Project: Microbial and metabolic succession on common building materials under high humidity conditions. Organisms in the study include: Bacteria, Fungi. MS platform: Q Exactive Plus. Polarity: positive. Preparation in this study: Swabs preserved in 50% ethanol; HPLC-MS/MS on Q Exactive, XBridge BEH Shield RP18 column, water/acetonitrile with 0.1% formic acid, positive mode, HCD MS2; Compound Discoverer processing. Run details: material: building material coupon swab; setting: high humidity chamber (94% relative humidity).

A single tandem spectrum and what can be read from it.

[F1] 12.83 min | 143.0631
{"mz": [143.0632,69.0453,75.0264,129.1673,72.9121], "intensity": [100,53,9,4,4], "ion": ["C6H11N2S+ precursor","C3H5N2+ (C3H6S lost)","C3H7S+ (C3H4N2 lost)","",""]}
Identity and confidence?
Tentative composition C6H11N2S+.
Structure candidates for C6H10N2S [M+H]+, most likely first: 3-imidazol-1-ylpropane-1-thiol, SCCCn1ccnc1, p=0.49 | not listed, p=0.51
